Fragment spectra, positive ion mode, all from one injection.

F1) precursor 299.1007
207.066, 999 C11H11O4+
131.050, 706 C9H7O+
283.176, 508
175.040, 444 C10H7O3+
89.061, 442
130.939, 375
133.087, 338
299.097, 321
91.055, 309 C7H7+
187.002, 270
119.050, 252 C8H7O+
95.086, 241 C7H11+
121.065, 237 C8H9O+
81.071, 230 C6H9+
147.045, 222 C9H7O2+
225.076, 220
93.071, 201 C7H9+
281.177, 193
95.050, 110 C6H7O+
133.102, 106 C10H13+
159.092, 103 C10H11N2+
282.172, 103
103.055, 99 C8H7+
192.042, 98
208.069, 95
146.060, 91 C9H8NO+
81.034, 90 C5H5O+
109.102, 90 C8H13+
Assignment: Ion formula probably C14H16N2NaO4+. Another ion of the same compound would help confirm this. Observed at 9.3 min.

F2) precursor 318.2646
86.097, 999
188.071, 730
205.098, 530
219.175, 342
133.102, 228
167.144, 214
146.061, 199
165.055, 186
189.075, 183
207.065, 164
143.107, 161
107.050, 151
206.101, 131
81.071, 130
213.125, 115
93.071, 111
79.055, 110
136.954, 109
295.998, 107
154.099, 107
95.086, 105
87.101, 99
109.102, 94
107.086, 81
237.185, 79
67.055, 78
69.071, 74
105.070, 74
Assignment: Fragments with one fitting formula: 143.107 C8H15O2+, 109.102 C8H13+, 107.086 C8H11+, 107.050 C7H7O+, 105.070 C8H9+, 95.086 C7H11+, 93.071 C7H9+, 86.097 C5H12N+, 79.055 C6H7+, 69.071 C5H9+, 67.055 C5H7+. Often a marker: 86.097 (leucine or isoleucine immonium); isomers are possible. Formula: undetermined. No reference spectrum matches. Observed at 9.3 min.

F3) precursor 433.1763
107.050, 999 C7H7O+
175.087, 549 C10H11N2O+
327.135, 513 C18H19N2O4+
221.093, 481 C11H13N2O3+
130.066, 227 C9H8N+
158.061, 209 C10H8NO+
328.138, 137
389.179, 95
203.082, 83 C11H11N2O2+
108.053, 79
222.096, 70
313.072, 54
157.076, 51 C10H9N2+
176.090, 49
132.045, 48 C8H6NO+
204.066, 40 C11H10NO3+
Assignment: C25H25N2O5+; most likely C25H24N2O5 as [M+H]+. No structure assigned. Observed at 9.3 min.

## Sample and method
Source: Cyrtopodium glutiniferum
Mass spectrometer: Q Exactive Plus
Preparation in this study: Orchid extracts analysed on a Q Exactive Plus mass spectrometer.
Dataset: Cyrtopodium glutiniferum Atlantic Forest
